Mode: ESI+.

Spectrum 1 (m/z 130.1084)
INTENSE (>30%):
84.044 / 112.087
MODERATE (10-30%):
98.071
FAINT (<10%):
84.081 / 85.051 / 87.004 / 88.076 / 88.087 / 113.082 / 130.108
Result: Likely formula C4H11N5 ([M+H]+, ion C4H12N5+). Elutes at 0.4 min.

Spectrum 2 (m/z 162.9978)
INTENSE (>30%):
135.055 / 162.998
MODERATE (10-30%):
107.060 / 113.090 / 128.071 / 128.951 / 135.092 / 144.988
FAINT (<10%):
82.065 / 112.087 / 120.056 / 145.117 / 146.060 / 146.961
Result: Mass differences fit H2O to 144.988. Elutes at 0.4 min.

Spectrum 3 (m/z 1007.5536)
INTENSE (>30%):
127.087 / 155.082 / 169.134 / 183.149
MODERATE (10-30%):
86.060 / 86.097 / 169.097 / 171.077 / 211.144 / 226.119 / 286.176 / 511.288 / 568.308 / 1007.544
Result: By mass alone: 169.134 C9H17N2O+, 169.097 C8H13N2O2+, 155.082 C7H11N2O2+, 127.087 C6H11N2O+, 86.097 C5H12N+, 86.060 C4H8NO+. Elutes at 2.3 min.

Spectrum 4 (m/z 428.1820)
INTENSE (>30%):
120.081 [C8H10N+] / 235.108 [C12H15N2O3+]
MODERATE (10-30%):
86.097 [C5H12N+] / 136.076 [C8H10NO+] / 166.086 [C9H12NO2+] / 175.087 [C10H11N2O+] / 200.071 [C12H10NO2+] / 217.097 [C12H13N2O2+] / 221.092 [C11H13N2O3+] / 246.077 [C13H12NO4+] / 263.103 [C13H15N2O4+] / 281.113 [C13H17N2O5+]
FAINT (<10%):
129.102 [C6H13N2O+] / 172.076 [C11H10NO+]
Result: [M+H]+ of C22H25N3O6; a weak lead is Phe-Asp-Phe, NC(Cc1ccccc1)C(=O)NC(CC(=O)O)C(=O)NC(Cc1ccccc1)C(=O)O or something close to it. Confidence 0.64. Elutes at 2.4 min.
Candidates for C22H25N3O6 [M+H]+, with the chance of each: 64% Phe-Asp-Phe, NC(Cc1ccccc1)C(=O)NC(CC(=O)O)C(=O)NC(Cc1ccccc1)C(=O)O | 36% not listed

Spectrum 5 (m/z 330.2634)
INTENSE (>30%):
81.070 [C6H9+] / 109.101 [C8H13+] / 123.117 [C9H15+] / 149.133 [C11H17+] / 159.117 [C12H15+] / 173.117 [C9H17O3+] / 195.138 / 213.149 [C12H21O3+] / 277.216 [C18H29O2+ loss of 2 H2O + NH3]
MODERATE (10-30%):
93.070 [C7H9+] / 100.112 / 155.107 [C9H15O2+] / 295.226 [C18H31O3+ loss of H2O + NH3] / 330.263 [precursor]
Result: Ion formula C18H36NO4+; adduct and structure open. Confidence 1.00. Elutes at 3.1 min.

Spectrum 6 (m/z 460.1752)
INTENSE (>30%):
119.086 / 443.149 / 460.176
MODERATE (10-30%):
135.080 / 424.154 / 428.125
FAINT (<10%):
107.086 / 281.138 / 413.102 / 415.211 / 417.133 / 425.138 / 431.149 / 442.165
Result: Mass differences fit NH3 to 443.149, 2 H2O to 424.154. Ranked ion formulas (unconfirmed): C27H26NO6+ (93% of fragment height); C19H30N3O8S+ (93% of fragment height). Assuming C27H26NO6+: peaks explained: 443.149 C27H23O6+, 442.165 C27H24NO5+, 431.149 C26H23O6+, 424.154 C27H22NO4+, 417.133 C25H21O6+, 135.080 C9H11O+, 119.086 C9H11+, 107.086 C8H11+. Elutes at 4.3 min.

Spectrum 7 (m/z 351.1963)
INTENSE (>30%):
169.066 / 351.197 [precursor]
MODERATE (10-30%):
205.120 [C11H18NaO2+]
FAINT (<10%):
187.076 / 213.056 / 303.229 [C18H32NaO2+ loss of OS] / 333.188
Result: Ion formula probably C18H32NaO3S+. Another ion of the same compound would help confirm this. Confidence 0.74. Elutes at 4.6 min.

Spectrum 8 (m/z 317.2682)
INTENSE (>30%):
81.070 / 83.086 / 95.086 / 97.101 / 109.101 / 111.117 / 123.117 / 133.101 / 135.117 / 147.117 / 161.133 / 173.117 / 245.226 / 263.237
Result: Mass differences fit 3 H2O to 263.237. By mass alone: 173.117 C9H17O3+, 111.117 C8H15+, 109.101 C8H13+, 97.101 C7H13+, 95.086 C7H11+, 83.086 C6H11+, 81.070 C6H9+. Elutes at 4.8 min.

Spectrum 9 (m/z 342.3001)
INTENSE (>30%):
306.279 [C20H36NO+ loss of 2 H2O] / 324.290 [C20H38NO2+ loss of H2O]
MODERATE (10-30%):
124.076 [C7H10NO+] / 276.268 [C19H34N+ loss of CH6O3]
FAINT (<10%):
81.070 [C6H9+] / 83.086 / 84.045 / 94.065 / 95.085 [C7H11+] / 96.081 / 97.101 / 278.284 [C19H36N+ loss of CH2O2 + H2O] / 294.279 [C19H36NO+ loss of CH4O2] / 296.294
Result: Tentatively the lipid Cer 20:1;O2 (C20H39NO3, [M+H]+). Confidence 0.58. Elutes at 4.9 min.

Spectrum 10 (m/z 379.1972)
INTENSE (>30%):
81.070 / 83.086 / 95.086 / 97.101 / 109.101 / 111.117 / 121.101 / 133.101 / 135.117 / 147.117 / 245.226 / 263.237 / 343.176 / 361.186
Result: Mass differences fit 2 H2O to 343.176. By mass alone: 147.117 C11H15+, 135.117 C10H15+, 133.101 C10H13+, 121.101 C9H13+, 111.117 C8H15+, 109.101 C8H13+, 97.101 C7H13+, 95.086 C7H11+, 83.086 C6H11+, 81.070 C6H9+. Elutes at 5.1 min.

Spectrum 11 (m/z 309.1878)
INTENSE (>30%):
111.026 [C6H7S+] / 167.089 [C10H15S+]
MODERATE (10-30%):
85.028 [C4H5O2+] / 97.011 [C5H5S+] / 115.039 / 221.118 / 239.110 [C13H19O2S+ loss of C5H10] / 291.176 / 309.187 [precursor]
FAINT (<10%):
95.085 [C7H11+] / 175.112 [C12H15O+] / 193.122 [C12H17O2+] / 203.089 / 273.167 [C18H25S+ loss of 2 H2O]
Result: Ion formula probably C18H29O2S+. Confidence 0.69. Elutes at 5.1 min.

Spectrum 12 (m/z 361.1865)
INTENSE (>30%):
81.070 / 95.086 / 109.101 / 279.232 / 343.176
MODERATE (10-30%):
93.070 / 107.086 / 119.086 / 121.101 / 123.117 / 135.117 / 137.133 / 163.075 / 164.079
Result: Mass differences fit H2O to 343.176. Ranked ion formulas (unconfirmed): C18H25N4O4+ (82% of fragment height); C17H29O8+ (78% of fragment height). Top candidate: [M+H]+ of C18H24N4O4. Assuming C18H25N4O4+: fragments: 343.176 C18H23N4O3+, 163.075 C10H11O2+, 137.133 C10H17+, 135.117 C10H15+, 123.117 C9H15+, 121.101 C9H13+, 119.086 C9H11+, 109.101 C8H13+, 107.086 C8H11+, 95.086 C7H11+, 93.070 C7H9+, 81.070 C6H9+. Elutes at 5.3 min.

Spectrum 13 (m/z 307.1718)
INTENSE (>30%):
133.065 [C9H9O+] / 167.053 [C9H11OS+] / 209.100 [C12H17OS+ loss of C6H10O]
MODERATE (10-30%):
99.081 [C6H11O+] / 139.021 [C7H7OS+] / 157.101 [C12H13+] / 181.068 [C10H13OS+] / 195.084 [C11H15OS+] / 307.173 [precursor]
FAINT (<10%):
81.070 [C6H9+] / 97.011 [C5H5S+] / 121.101 [C9H13+] / 142.078 / 279.177 [C17H27OS+ loss of CO]
Result: Ion formula probably C18H27O2S+. Confidence 0.80. Elutes at 5.4 min.

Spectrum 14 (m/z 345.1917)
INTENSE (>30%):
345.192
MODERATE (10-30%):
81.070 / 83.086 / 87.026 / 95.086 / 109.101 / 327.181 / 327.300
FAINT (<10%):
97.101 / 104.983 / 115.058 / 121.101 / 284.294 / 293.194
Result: Mass differences fit H2O to 327.181. Ranked ion formulas (unconfirmed): C18H33O2S2+ (90% of fragment height); C17H29O7+ (63% of fragment height); C18H25N4O3+ (63% of fragment height). Assuming C18H33O2S2+: assigned ions: 327.181 C18H31OS2+, 293.194 C18H29OS+, 121.101 C9H13+, 115.058 C6H11S+, 109.101 C8H13+, 104.983 C3H5S2+, 97.101 C7H13+, 95.086 C7H11+, 87.026 C4H7S+, 83.086 C6H11+, 81.070 C6H9+. Elutes at 5.4 min.

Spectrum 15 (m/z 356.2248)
INTENSE (>30%):
181.068 [C10H13OS+] / 283.145 / 307.172 [C18H27O2S+ loss of CH7NO]
MODERATE (10-30%):
227.083 / 315.191 / 339.209
FAINT (<10%):
107.086 [C8H11+] / 120.065 [C4H10NO3+] / 135.080 [C9H11O+] / 171.102 [C9H15O3+] / 261.166 [C17H25S+ loss of C2H9NO3] / 279.179 [C17H27OS+ loss of C2H7NO2] / 303.232 / 325.184 [C18H29O3S+ loss of CH5N]
Result: Ion formula probably C19H34NO3S+. Confidence 0.54. Elutes at 5.5 min.

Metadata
Species: Homo sapiens
Acquired on: Q Exactive
This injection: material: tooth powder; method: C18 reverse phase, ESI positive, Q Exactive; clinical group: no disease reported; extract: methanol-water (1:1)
Title: phase2 1000 teeth
Keywords: Teeth, Stains
Repository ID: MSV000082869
